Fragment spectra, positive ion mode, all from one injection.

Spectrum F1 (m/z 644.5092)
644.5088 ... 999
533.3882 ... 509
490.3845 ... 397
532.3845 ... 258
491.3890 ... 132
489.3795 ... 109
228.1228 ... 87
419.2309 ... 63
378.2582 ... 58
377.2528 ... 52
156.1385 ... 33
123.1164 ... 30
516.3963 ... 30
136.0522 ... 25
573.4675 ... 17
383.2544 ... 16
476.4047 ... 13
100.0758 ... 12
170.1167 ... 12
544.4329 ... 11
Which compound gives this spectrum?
Reads as inorganic or metal-containing ion. This scan alone may not settle the call. Elutes at 23.1 min.

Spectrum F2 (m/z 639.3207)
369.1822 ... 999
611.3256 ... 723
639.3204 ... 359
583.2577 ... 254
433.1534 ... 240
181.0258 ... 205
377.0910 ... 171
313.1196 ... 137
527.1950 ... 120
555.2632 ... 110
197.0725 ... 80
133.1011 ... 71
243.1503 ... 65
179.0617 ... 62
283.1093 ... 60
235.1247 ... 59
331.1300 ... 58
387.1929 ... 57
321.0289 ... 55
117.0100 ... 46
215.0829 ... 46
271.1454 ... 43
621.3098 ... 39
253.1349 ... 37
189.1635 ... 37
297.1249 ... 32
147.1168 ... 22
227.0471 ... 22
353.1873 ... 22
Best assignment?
Mass differences fit CO to 611.3256, C4H8 to 583.2577. Low-mass fragments fit 133.1011 C10H13+. Formula candidates: C33H53O8P2+, score 0.44. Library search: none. Elutes at 23.2 min.

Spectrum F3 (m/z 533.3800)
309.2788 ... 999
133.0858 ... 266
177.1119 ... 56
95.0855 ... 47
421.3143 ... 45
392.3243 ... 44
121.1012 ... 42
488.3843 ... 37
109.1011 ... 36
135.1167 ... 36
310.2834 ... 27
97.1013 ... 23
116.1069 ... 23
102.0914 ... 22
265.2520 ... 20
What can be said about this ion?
Formula candidates: C27H53N2O8+, score 0.21. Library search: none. Elutes at 23.2 min.

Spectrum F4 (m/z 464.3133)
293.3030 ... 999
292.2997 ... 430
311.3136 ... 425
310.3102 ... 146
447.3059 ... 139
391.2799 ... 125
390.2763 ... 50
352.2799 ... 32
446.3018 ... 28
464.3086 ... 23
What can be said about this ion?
Ion formula C23H47NO6P+; adduct and structure open. Elutes at 23.3 min.

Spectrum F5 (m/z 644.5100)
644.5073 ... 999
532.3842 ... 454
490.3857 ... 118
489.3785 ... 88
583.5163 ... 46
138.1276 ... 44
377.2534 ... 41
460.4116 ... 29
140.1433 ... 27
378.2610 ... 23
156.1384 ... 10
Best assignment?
Formula candidates: C36H70NO8+, score 0.51. Under C36H70NO8+: main product ions: 532.3842 C28H54NO8+, 489.3785 C27H53O7+, 377.2534 C19H37O7+, 140.1433 C9H18N+, 138.1276 C9H16N+. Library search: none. Elutes at 23.4 min.

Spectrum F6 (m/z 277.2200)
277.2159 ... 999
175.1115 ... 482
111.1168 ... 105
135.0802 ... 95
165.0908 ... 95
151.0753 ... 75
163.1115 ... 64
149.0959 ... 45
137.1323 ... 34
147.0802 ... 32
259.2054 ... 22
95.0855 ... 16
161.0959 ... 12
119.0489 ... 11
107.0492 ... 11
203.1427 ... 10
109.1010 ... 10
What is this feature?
No formula scored well. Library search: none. Elutes at 23.4 min.

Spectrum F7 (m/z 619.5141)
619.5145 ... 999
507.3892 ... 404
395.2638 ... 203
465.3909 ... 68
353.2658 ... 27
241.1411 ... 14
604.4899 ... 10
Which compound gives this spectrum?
Reads as inorganic or metal-containing ion. This scan alone may not settle the call. Elutes at 23.5 min.

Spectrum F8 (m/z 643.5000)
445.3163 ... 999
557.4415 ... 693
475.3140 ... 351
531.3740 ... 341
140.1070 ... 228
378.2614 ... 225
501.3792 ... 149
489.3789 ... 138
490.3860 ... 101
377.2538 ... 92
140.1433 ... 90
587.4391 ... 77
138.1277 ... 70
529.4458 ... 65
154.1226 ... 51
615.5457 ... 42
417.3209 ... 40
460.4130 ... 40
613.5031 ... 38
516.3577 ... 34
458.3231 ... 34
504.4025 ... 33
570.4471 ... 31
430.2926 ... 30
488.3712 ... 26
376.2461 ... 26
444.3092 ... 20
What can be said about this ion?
Reads as inorganic or metal-containing ion. This scan alone may not settle the call. Elutes at 23.5 min.

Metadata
Organism or sample type: Homo sapiens
Acquired on: LTQ Orbitrap Velos
Study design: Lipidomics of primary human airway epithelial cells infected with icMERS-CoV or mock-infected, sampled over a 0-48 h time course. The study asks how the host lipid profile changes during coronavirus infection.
Treatment: mock infection
Method: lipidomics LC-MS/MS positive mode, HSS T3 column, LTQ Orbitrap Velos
Material: primary human airway epithelial cells
Time: 36 h
Title: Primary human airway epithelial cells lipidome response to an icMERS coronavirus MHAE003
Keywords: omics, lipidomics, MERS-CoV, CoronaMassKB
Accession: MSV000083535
